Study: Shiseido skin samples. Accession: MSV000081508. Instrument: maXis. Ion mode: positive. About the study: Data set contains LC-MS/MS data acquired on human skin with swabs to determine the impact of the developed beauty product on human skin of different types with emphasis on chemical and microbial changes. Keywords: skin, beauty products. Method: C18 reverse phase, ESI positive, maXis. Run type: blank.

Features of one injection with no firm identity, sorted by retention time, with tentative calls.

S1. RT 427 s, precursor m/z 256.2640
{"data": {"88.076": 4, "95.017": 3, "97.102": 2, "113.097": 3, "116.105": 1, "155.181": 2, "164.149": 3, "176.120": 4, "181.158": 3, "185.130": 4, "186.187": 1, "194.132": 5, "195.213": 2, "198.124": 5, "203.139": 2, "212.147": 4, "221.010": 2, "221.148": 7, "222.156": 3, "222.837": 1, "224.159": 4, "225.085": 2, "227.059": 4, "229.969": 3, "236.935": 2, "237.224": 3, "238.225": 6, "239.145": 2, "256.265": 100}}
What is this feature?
Best ion formula, uncertain: C16H34NO+.

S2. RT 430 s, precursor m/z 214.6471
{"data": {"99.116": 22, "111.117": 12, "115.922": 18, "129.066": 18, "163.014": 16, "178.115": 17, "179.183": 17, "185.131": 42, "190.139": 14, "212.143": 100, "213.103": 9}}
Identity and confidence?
No formula scored well. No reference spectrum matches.

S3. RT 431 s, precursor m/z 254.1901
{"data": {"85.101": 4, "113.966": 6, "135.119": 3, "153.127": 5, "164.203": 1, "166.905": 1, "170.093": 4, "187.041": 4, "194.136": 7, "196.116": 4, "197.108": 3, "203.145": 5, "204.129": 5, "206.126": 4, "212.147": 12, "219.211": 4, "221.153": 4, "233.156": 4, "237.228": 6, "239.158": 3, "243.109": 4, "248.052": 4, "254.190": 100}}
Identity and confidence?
Low-mass fragments fit 135.119 C10H15+, 85.101 C6H13+. No formula scored well. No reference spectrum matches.

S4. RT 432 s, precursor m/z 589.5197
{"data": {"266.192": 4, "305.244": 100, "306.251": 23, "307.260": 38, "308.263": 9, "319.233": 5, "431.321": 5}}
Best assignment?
Best ion formula, uncertain: C36H70NaO4+.

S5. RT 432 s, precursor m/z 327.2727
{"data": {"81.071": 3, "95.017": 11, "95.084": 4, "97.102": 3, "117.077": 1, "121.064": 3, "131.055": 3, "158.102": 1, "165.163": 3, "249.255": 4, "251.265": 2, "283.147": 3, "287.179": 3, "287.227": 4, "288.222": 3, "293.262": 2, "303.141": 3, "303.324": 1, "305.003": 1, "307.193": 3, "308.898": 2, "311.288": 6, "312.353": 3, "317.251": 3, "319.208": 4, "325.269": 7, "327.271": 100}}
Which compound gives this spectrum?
Low-mass fragments fit 97.102 C7H13+, 81.071 C6H9+. No formula scored well. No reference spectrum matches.

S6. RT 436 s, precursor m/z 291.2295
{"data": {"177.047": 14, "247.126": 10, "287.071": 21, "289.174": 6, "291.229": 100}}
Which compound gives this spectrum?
Best ion formula, uncertain: C17H32NaO2+. This ion alone may not settle the call.

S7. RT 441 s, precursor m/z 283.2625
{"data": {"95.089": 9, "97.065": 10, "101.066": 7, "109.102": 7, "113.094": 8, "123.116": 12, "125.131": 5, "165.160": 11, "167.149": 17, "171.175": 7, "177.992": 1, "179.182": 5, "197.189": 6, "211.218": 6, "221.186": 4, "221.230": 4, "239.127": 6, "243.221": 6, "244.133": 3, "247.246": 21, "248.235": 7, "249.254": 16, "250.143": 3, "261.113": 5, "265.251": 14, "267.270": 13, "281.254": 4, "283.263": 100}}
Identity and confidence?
Best ion formula, uncertain: C18H35O2+.

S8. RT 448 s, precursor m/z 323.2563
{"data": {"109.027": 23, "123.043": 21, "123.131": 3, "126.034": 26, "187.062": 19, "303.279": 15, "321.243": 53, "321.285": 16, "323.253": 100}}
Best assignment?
Best ion formula, uncertain: C18H36NaO3+. This ion alone may not settle the call.

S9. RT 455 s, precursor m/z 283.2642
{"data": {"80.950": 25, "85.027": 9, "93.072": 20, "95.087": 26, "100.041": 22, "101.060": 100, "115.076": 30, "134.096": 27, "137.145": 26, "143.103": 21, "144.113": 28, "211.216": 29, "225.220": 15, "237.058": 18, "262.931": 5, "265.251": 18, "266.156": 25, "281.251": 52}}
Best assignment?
Low-mass fragments fit 95.087 C7H11+. No formula scored well. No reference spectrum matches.

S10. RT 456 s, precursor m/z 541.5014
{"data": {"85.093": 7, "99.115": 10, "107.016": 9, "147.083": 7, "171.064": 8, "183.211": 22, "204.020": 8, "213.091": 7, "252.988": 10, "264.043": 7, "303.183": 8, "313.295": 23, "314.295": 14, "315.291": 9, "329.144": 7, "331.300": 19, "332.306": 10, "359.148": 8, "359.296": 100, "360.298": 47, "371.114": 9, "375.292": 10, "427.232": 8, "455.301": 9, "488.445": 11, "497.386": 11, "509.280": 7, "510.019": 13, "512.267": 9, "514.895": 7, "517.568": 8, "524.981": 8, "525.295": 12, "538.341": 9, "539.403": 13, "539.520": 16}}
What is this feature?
Candidate ion formulas, none certain: C37H65O2+ (41% of fragment height). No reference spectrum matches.

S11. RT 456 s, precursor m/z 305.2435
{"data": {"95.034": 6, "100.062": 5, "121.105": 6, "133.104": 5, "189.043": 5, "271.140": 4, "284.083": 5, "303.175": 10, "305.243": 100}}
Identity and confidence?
Best ion formula, uncertain: C18H34NaO2+. This ion alone may not settle the call.

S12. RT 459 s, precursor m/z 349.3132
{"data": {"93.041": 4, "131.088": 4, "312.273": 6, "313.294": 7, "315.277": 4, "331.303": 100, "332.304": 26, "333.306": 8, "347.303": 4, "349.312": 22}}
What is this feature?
Best ion formula, uncertain: C23H41O2+. A better scan would help confirm this.
Peaks: 331.303 C23H39O+; 349.312 precursor

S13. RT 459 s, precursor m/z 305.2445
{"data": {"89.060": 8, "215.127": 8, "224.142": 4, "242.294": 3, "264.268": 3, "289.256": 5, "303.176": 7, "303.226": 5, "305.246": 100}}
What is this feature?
The ion is C18H34NaO2+. This ion alone may not settle the call.

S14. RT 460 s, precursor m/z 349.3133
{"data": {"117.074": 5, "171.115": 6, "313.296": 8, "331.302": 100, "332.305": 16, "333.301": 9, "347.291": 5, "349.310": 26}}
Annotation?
Best ion formula, uncertain: C23H41O2+. A better scan would help confirm this.
Peaks: 171.115 C13H15+; 331.302 C23H39O+; 349.310 precursor

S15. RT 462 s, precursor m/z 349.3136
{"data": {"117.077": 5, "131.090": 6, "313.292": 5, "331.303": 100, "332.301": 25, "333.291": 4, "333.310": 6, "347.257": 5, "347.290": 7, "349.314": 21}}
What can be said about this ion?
Best ion formula, uncertain: C23H41O2+. A better scan would help confirm this.
Peaks: 313.292 C23H37+; 331.303 C23H39O+; 349.314 precursor
